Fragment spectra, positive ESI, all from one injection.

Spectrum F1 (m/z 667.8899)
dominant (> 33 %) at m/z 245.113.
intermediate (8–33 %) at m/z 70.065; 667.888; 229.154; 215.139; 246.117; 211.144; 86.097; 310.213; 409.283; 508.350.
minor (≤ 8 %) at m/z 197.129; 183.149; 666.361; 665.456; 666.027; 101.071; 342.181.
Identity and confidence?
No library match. No formula scored well. Fragments with one fitting formula: 86.097 C5H12N+, 70.065 C4H8N+. Commonly read as 70.065 (proline immonium), though other structures fit. tR 408 s.

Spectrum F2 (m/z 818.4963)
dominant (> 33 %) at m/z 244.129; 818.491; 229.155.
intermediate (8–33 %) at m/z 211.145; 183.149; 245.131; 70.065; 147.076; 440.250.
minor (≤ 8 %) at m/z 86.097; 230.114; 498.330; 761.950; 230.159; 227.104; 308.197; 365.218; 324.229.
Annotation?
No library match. No formula scored well. Fragments with one fitting formula: 147.076 C5H11N2O3+, 86.097 C5H12N+, 70.065 C4H8N+. tR 408 s.

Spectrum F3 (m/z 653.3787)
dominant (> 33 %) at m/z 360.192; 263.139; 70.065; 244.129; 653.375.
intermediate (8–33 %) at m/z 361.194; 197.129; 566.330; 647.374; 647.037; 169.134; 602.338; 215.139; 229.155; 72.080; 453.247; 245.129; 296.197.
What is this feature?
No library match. No formula scored well. Fragments with one fitting formula: 169.134 C9H17N2O+, 72.080 C4H10N+, 70.065 C4H8N+. Commonly read as 70.065 (proline immonium), though other structures fit. tR 409 s.

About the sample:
Organism or sample type: Burkholderia
Instrument: impact
This injection: time: 24 h; medium: LB; extract: solid-phase extraction; strain: Burkholderia multivorans CF-2
Study: Burkholderia trimethoprim LB
Tags: Burkholderia, Trimethoprim
Accession: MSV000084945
